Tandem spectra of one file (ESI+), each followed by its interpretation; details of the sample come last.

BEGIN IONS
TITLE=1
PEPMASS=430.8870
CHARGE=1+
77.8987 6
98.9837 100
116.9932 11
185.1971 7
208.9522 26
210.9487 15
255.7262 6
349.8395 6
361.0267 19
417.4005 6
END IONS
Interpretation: Likely inorganic or metal-containing ion. RT 5 s.

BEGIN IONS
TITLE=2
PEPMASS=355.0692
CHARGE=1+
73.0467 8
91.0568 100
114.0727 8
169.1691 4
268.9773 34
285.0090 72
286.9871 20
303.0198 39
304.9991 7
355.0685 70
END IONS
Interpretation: Likely siloxane background ion. A better scan would help confirm this. RT 7 s.

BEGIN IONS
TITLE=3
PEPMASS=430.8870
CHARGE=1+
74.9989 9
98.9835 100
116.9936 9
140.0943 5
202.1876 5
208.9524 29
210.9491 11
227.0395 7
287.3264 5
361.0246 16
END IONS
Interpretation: Likely inorganic or metal-containing ion. RT 10 s.

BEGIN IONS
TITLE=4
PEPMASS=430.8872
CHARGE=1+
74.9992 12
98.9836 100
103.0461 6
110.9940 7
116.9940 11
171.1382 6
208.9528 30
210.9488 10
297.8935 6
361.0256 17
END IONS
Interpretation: Likely inorganic or metal-containing ion. RT 13 s.

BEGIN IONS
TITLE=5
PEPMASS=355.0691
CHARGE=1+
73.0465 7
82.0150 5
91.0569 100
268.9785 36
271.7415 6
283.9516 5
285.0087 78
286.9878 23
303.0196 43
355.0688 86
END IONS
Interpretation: Likely siloxane background ion. A better scan would help confirm this. RT 19 s.

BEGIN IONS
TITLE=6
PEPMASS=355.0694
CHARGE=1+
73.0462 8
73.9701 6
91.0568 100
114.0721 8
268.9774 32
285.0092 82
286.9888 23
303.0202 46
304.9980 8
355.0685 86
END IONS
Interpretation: Likely siloxane background ion. A better scan would help confirm this. RT 20 s.

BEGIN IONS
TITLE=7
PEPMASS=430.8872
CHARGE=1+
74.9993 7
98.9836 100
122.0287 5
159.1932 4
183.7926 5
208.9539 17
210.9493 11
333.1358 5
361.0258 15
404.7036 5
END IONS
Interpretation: Likely inorganic or metal-containing ion. RT 32 s.

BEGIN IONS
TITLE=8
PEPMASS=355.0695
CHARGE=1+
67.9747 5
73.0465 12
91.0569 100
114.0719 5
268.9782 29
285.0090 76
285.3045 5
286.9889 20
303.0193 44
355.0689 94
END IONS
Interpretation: Likely siloxane background ion. RT 32 s.

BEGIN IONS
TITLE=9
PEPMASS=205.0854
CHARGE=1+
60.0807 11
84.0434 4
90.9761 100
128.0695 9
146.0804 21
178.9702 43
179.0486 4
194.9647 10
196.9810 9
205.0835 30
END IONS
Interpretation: Composition C12H13O3+; not identified further. A better scan would help confirm this. RT 34 s.

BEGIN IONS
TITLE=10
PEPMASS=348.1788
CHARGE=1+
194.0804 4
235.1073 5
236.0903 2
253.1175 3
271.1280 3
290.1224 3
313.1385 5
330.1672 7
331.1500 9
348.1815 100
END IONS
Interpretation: Precursor loses H2O to 330.1672. RT 37 s.

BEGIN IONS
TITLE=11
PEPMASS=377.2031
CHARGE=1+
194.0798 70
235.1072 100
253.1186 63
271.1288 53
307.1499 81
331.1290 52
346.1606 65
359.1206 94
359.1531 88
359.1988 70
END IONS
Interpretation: Precursor loses CH5N to 346.1606. RT 37 s.

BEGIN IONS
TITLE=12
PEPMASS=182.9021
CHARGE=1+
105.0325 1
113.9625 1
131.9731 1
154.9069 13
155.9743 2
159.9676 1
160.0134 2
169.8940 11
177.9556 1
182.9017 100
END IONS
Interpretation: Likely inorganic or metal-containing ion. RT 42 s.

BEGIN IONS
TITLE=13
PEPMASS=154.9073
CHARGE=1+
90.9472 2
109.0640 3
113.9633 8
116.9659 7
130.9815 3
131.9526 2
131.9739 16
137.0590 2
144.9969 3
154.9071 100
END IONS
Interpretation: Likely inorganic or metal-containing ion. RT 45 s.

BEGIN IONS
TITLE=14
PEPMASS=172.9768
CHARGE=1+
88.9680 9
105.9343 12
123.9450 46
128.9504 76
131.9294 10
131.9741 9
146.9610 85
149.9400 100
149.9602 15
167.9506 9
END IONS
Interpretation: Likely inorganic or metal-containing ion. RT 46 s.

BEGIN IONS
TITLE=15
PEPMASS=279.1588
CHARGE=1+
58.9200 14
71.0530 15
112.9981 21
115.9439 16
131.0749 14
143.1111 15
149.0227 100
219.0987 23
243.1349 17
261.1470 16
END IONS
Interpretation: Tentative composition C16H23O4+. RT 48 s.

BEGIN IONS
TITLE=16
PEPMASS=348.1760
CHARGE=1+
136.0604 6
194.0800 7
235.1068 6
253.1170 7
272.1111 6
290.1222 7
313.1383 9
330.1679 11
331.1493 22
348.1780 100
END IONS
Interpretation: Precursor loses NH3 to 331.1493, H2O + NH3 to 313.1383. RT 52 s.

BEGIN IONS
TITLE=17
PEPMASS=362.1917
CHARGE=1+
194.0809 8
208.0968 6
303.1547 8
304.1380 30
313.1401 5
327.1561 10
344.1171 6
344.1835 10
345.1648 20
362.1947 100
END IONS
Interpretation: Precursor loses NH3 to 345.1648. RT 52 s.

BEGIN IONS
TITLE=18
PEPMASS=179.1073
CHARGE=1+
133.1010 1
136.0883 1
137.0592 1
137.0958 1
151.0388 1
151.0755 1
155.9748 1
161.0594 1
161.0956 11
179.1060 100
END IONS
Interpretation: C11H15O2+; most likely C11H14O2 as [M+H]+. No structure assigned. RT 55 s.
Peak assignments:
- 179.1060 = C11H15O2+ precursor
- 161.0956 = C11H13O+
- 151.0755 = C9H11O2+
- 137.0958 = C9H13O+
- 137.0592 = C8H9O2+
- 136.0883 = C9H12O+•
- 133.1010 = C10H13+

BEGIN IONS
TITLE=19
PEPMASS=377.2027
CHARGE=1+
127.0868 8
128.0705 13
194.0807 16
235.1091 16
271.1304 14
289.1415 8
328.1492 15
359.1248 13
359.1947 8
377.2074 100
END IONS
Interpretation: Fragments with one fitting formula: 128.0705 C6H10NO2+. Tentative formulas, best first: C15H29N4O7+ 0.09. RT 56 s.

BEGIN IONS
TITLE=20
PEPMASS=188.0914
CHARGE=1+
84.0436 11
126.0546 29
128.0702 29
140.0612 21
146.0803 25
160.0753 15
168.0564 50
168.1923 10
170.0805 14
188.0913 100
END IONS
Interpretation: C8H14NO4+; most likely C8H13NO4 as [M+H]+. No structure assigned. RT 59 s.

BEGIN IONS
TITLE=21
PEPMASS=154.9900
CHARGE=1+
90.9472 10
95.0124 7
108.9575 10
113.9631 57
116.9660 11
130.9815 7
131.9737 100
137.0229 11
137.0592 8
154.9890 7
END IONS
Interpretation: Likely inorganic or metal-containing ion. RT 61 s.

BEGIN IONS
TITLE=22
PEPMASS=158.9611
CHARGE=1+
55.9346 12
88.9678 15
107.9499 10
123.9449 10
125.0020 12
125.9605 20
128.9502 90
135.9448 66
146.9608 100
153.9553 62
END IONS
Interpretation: Likely inorganic or metal-containing ion. RT 62 s.

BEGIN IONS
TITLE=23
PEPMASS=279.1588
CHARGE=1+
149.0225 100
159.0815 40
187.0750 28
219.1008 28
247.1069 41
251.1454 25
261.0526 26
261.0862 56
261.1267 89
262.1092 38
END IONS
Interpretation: Tentative composition C16H23O4+. RT 63 s.

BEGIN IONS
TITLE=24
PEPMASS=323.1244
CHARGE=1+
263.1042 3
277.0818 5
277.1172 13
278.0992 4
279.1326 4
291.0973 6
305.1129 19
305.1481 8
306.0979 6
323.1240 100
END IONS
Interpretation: Tentative composition C15H19N2O6+. RT 64 s.
Peak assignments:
- 323.1240 = C15H19N2O6+ precursor
- 305.1129 = C15H17N2O5+
- 291.0973 = C14H15N2O5+
- 279.1326 = C14H19N2O4+
- 277.1172 = C14H17N2O4+
- 277.0818 = C13H13N2O5+

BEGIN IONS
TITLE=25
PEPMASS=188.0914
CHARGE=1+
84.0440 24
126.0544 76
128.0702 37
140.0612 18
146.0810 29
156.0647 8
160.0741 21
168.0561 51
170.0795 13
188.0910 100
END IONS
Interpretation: C8H14NO4+; most likely C8H13NO4 as [M+H]+. No structure assigned. A better scan would help confirm this. RT 65 s.
Peak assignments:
- 188.0910 = C8H14NO4+ precursor
- 170.0795 = C8H12NO3+
- 156.0647 = C7H10NO3+
- 146.0810 = C6H12NO3+
- 128.0702 = C6H10NO2+
- 126.0544 = C6H8NO2+
- 84.0440 = C4H6NO+
Ranked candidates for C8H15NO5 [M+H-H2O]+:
- 0.14 2-(Acetylamino)-2,6-Dideoxy-Alpha-Galactopyranose, CC(=O)NC1C(O)OC(C)C(O)C1O
- 0.03 1-Deoxy-N-acetylglucosamine, CC(=O)NC1COC(CO)C(O)C1O
- 0.83 not listed

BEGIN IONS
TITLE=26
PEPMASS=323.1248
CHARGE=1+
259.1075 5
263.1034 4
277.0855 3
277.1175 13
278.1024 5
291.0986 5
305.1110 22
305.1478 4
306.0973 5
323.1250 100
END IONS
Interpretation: Precursor loses NH3 to 306.0973, CH4O to 291.0986, CH3NO to 278.1024, CH2O2 + H2O to 259.1075. RT 65 s.

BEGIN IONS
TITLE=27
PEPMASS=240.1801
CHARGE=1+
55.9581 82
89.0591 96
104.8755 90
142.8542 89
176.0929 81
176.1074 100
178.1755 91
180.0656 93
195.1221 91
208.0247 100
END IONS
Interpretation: Composition C10H26NO5+; not identified further. A better scan would help confirm this. RT 68 s.

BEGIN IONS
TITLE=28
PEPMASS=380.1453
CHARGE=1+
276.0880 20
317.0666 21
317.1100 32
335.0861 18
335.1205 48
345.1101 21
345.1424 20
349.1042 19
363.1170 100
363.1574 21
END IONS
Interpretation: Precursor loses NH3 to 363.1170, C2H7N to 335.0861. RT 69 s.

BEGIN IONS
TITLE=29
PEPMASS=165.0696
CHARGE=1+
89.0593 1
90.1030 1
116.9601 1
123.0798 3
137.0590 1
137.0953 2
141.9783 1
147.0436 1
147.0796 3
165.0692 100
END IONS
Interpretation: Fragments with one fitting formula: 89.0593 C4H9O2+. Commonly read as 89.0593 (polyethylene glycol unit), though other structures fit. RT 69 s.

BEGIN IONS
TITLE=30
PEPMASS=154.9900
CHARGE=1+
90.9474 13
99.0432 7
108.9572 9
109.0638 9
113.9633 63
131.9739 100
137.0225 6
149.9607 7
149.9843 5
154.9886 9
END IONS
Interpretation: Likely inorganic or metal-containing ion. RT 71 s.

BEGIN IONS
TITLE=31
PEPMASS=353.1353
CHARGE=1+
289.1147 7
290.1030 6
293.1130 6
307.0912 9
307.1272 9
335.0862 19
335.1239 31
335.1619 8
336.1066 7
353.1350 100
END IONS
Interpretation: Precursor loses H2O to 335.1239, C2H4O2 to 293.1130. RT 74 s.

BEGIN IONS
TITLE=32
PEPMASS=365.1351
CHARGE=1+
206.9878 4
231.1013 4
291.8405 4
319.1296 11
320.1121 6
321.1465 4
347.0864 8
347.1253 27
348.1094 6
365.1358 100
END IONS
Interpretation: Tentative composition C20H22NaO5+. This ion alone may not settle the call. RT 75 s.

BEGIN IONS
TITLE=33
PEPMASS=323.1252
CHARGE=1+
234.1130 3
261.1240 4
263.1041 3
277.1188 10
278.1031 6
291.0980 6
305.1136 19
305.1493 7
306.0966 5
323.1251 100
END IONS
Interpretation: Precursor loses H2O to 305.1136, CH4O to 291.0980, CH3NO to 278.1031, CH2O2 to 277.1188. RT 78 s.

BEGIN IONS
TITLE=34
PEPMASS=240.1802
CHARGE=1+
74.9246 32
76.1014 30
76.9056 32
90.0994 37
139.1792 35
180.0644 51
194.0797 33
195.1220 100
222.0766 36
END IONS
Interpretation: Composition C10H26NO5+; not identified further. A better scan would help confirm this. RT 82 s.

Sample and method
Source given for the study: environmental samples
MS platform: Q Exactive
Material: deep seawater dissolved organic matter
Setting: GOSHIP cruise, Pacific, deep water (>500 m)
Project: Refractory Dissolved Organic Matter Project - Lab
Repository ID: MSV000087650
